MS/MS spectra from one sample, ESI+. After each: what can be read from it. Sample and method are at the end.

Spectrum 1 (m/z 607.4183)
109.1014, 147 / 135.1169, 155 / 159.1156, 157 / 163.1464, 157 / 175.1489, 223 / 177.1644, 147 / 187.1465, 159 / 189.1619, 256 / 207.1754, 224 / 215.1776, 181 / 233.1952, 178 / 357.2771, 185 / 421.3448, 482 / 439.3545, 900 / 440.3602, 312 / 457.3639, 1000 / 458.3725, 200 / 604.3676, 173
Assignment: C35H59O8+; most likely C35H58O8 as [M+H]+. No structure assigned. Likely class: Prenol lipids. Retention 342 s.
Peak formulas, by exact mass: m/z 458.3725 C30H50O3+•; m/z 457.3639 C30H49O3+; m/z 439.3545 C30H47O2+; m/z 357.2771 C24H37O2+; m/z 215.1776 C16H23+; m/z 189.1619 C14H21+; m/z 187.1465 C14H19+; m/z 163.1464 C12H19+; m/z 159.1156 C12H15+; m/z 135.1169 C10H15+; m/z 109.1014 C8H13+

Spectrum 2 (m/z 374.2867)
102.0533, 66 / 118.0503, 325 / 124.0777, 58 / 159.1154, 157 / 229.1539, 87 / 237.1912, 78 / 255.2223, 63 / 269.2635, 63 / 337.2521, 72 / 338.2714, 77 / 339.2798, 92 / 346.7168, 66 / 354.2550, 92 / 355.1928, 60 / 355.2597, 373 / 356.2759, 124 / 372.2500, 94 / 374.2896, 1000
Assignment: Mass differences fit H2O to 356.2759. Low-mass fragments fit 159.1154 C12H15+, 102.0533 C4H8NO2+. Retention 375 s.

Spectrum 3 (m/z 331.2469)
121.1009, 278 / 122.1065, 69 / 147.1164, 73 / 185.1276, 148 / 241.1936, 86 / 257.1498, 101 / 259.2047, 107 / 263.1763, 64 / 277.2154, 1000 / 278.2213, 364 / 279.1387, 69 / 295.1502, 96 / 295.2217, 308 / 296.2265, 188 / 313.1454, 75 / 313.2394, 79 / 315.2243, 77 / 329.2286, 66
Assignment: C18H35O5+; most likely C18H34O5 as [M+H]+. No structure assigned. Likely class: Fatty Acyls. Retention 326 s.
Peak formulas, by exact mass: m/z 277.2154 C18H29O2+; m/z 259.2047 C18H27O+; m/z 241.1936 C18H25+; m/z 147.1164 C11H15+; m/z 121.1009 C9H13+

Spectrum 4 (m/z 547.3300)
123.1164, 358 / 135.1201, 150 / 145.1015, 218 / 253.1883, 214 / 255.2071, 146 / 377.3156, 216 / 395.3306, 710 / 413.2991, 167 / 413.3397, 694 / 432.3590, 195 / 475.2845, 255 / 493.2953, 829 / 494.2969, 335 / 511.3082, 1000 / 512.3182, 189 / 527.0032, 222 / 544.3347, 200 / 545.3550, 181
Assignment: Tentative composition C28H51O8S+. Likely class: Steroids and steroid derivatives. Retention 325 s.
Peak formulas, by exact mass: m/z 511.3082 C28H47O6S+; m/z 493.2953 C28H45O5S+; m/z 475.2845 C28H43O4S+; m/z 413.3397 C25H49O2S+; m/z 395.3306 C25H47OS+; m/z 123.1164 C9H15+

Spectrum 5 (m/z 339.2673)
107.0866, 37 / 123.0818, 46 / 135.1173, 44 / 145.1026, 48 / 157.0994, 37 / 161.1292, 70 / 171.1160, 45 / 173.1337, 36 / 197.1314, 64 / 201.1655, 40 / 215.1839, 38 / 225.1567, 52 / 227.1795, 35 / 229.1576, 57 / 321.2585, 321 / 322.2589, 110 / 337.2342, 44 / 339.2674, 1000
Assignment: Tentative composition C24H35O+. Retention 388 s.

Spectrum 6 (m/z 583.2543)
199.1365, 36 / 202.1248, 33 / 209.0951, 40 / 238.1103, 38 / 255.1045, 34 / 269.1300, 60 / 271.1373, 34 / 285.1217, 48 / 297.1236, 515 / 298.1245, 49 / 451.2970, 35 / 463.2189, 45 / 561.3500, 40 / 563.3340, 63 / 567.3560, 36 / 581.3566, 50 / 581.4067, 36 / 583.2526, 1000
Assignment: C33H35N4O6+; most likely C33H34N4O6 as [M+H]+. No structure assigned. Retention 324 s.
Peak formulas, by exact mass: m/z 583.2526 C33H35N4O6+ (precursor); m/z 463.2189 C27H31N2O5+; m/z 285.1217 C16H17N2O3+; m/z 271.1373 C11H19N4O4+; m/z 269.1300 C21H17+; m/z 209.0951 C15H13O+

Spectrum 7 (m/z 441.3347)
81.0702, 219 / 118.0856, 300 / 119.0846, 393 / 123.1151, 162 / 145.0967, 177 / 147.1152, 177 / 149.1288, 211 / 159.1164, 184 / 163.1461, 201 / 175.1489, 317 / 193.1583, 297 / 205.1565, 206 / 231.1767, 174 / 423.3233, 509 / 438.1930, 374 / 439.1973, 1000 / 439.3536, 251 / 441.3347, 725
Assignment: The ion is C29H45O3+. Retention 365 s.

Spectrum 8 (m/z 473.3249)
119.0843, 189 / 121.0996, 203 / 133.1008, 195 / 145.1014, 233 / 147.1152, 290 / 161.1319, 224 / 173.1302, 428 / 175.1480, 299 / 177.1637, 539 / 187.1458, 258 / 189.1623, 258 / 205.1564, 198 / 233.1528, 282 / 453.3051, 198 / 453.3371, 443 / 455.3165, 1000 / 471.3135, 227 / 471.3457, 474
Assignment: The ion is C29H45O5+. Retention 362 s.

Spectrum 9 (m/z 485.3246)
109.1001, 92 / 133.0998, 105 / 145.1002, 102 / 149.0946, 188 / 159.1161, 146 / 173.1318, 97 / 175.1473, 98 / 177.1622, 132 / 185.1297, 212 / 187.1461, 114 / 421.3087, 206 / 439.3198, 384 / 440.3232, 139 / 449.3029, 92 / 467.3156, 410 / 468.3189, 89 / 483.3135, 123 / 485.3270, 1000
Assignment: C30H45O5+; most likely C30H44O5 as [M+H]+. No structure assigned. Likely class: Prenol lipids. Retention 377 s.
Peak formulas, by exact mass: m/z 485.3270 C30H45O5+ (precursor); m/z 467.3156 C30H43O4+; m/z 449.3029 C30H41O3+; m/z 439.3198 C29H43O3+; m/z 421.3087 C29H41O2+; m/z 187.1461 C14H19+; m/z 177.1622 C13H21+; m/z 175.1473 C13H19+; m/z 173.1318 C13H17+; m/z 159.1161 C12H15+; m/z 149.0946 C10H13O+; m/z 145.1002 C11H13+; m/z 133.0998 C10H13+; m/z 109.1001 C8H13+

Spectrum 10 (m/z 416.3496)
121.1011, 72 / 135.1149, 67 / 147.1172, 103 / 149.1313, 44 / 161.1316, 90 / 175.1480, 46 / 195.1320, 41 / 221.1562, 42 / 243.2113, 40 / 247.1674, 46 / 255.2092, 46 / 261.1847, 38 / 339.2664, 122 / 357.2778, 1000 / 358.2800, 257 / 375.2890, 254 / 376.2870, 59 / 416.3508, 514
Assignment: Tentative composition C27H46NO2+. Retention 352 s.
Peak formulas, by exact mass: m/z 416.3508 C27H46NO2+ (precursor); m/z 357.2778 C24H37O2+; m/z 339.2664 C24H35O+; m/z 255.2092 C19H27+; m/z 247.1674 C16H23O2+; m/z 175.1480 C13H19+; m/z 161.1316 C12H17+; m/z 149.1313 C11H17+; m/z 121.1011 C9H13+

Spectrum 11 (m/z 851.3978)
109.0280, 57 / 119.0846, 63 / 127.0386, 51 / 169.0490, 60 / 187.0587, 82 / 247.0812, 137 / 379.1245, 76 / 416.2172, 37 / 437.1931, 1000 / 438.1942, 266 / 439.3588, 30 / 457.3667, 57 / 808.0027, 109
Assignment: Tentative composition C48H60NaO12+. Retention 371 s.
Peak formulas, by exact mass: m/z 457.3667 C30H49O3+; m/z 247.0812 C10H15O7+; m/z 187.0587 C8H11O5+; m/z 169.0490 C8H9O4+; m/z 127.0386 C6H7O3+; m/z 119.0846 C9H11+; m/z 109.0280 C6H5O2+

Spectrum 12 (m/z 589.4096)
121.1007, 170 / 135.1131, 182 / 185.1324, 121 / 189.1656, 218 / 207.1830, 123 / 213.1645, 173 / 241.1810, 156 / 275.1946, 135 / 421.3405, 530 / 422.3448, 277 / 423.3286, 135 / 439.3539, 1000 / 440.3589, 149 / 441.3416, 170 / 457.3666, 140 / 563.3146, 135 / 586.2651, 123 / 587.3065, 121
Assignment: Tentative composition C35H57O7+. Retention 344 s.

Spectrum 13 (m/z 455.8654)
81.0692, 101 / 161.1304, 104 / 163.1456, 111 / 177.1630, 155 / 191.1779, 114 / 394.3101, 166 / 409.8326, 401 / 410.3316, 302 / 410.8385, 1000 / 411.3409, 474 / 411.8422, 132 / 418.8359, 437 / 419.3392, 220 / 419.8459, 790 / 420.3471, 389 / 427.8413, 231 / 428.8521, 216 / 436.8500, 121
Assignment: Mass differences fit HCN to 428.8521. Low-mass fragments fit 81.0692 C6H9+. Retention 347 s.

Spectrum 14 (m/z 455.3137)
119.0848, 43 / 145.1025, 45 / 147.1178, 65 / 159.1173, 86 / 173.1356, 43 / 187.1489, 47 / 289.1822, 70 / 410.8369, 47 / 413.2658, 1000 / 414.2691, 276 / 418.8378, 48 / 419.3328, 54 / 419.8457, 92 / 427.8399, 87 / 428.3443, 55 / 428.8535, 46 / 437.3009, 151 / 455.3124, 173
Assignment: Tentative composition C29H43O4+. Retention 357 s.
Peak formulas, by exact mass: m/z 455.3124 C29H43O4+ (precursor); m/z 437.3009 C29H41O3+; m/z 413.2658 C26H37O4+; m/z 119.0848 C9H11+

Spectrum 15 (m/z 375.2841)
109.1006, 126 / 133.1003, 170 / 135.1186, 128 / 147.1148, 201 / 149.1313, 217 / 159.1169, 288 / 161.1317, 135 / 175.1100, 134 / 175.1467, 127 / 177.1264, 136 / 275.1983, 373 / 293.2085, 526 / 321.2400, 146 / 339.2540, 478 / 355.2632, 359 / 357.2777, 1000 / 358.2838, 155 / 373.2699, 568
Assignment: Low-mass fragments fit 161.1317 C12H17+, 159.1169 C12H15+, 149.1313 C11H17+, 133.1003 C10H13+, 109.1006 C8H13+. Retention 343 s.

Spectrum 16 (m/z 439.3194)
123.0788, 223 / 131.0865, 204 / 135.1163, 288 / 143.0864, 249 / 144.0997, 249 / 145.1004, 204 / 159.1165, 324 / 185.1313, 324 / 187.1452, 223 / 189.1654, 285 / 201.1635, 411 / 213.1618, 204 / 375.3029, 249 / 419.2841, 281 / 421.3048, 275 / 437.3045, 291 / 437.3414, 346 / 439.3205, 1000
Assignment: Tentative composition C29H43O3+. A better scan would help confirm this. Retention 327 s.

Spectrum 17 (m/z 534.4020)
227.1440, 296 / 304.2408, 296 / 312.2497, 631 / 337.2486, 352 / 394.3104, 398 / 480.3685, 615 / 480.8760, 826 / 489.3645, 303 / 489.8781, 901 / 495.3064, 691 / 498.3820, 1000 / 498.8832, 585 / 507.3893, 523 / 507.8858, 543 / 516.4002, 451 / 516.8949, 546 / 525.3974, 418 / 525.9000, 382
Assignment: Mass differences fit HCN to 507.3893, 2 H2O to 498.3820, 3 H2O to 480.3685. Retention 383 s.

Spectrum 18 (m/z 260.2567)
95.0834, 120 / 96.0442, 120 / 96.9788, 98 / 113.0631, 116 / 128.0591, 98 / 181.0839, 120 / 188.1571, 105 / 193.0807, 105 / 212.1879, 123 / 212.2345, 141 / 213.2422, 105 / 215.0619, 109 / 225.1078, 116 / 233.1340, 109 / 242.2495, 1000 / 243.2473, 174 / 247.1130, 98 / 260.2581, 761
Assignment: Unassigned. Retention 325 s.

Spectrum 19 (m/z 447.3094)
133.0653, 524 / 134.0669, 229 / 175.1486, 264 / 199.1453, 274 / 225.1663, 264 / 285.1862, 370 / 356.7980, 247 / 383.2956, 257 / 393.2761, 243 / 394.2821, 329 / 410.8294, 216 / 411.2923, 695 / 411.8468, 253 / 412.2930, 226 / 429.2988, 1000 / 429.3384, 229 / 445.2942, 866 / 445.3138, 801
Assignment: Mass differences fit H2O to 429.2988, 3 H2O to 393.2761. Retention 340 s.

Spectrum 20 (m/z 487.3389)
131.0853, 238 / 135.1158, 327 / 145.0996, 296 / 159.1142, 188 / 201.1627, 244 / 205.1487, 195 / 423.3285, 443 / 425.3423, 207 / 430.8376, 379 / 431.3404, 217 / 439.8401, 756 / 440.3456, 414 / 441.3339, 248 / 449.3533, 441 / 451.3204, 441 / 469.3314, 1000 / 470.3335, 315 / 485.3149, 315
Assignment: The ion is C30H47O5+. Retention 360 s.

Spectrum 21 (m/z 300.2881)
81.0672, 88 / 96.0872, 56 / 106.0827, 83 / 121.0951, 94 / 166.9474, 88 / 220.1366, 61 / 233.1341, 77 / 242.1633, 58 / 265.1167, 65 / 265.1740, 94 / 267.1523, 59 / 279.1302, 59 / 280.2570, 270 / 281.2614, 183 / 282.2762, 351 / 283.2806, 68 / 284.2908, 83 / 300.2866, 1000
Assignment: The ion is C18H38NO2+. Retention 382 s.

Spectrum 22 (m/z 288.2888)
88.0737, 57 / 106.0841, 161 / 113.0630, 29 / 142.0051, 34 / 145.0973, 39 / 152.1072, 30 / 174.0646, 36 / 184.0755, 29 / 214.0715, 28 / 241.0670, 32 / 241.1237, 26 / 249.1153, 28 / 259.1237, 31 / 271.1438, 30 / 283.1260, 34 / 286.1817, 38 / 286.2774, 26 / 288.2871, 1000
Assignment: The ion is C17H38NO2+. Retention 340 s.

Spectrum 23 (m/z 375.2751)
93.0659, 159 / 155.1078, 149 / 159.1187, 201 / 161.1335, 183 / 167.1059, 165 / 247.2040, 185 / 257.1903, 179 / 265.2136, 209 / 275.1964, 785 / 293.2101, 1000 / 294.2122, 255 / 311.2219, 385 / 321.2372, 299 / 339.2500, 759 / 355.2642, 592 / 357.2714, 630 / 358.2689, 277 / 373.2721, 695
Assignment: Unknown. Retention 344 s.

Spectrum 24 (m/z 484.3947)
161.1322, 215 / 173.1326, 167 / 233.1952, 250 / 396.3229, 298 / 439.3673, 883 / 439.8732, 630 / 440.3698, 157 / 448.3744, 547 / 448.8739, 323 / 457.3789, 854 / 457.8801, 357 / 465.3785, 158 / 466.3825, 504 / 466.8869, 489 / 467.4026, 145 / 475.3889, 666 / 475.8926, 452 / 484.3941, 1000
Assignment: Mass differences fit H2O to 466.3825, 2 H2O to 448.3744. Low-mass fragments fit 173.1326 C13H17+, 161.1322 C12H17+. Retention 327 s.

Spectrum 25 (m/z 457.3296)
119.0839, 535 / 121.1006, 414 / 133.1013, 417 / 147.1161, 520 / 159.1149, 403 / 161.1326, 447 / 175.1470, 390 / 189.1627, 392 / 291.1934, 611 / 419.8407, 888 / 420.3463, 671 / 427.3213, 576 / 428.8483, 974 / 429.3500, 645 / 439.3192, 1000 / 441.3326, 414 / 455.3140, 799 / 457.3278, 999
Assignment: The ion is C29H45O4+. Retention 361 s.

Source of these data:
Organism or sample type: Mus musculus
Instrument: Bruker impact HD (Q-TOF)
Preparation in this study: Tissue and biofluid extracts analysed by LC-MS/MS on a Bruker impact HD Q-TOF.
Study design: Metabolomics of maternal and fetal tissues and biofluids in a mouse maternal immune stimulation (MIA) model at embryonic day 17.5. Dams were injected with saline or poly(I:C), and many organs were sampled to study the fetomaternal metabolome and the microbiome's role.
Time: embryonic day 17.5
Material: feces
Treatment: poly(I:C) (maternal immune stimulation)
Data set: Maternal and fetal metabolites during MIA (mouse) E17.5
Tags: Microbiome, pregnancy, fetomaternal
MassIVE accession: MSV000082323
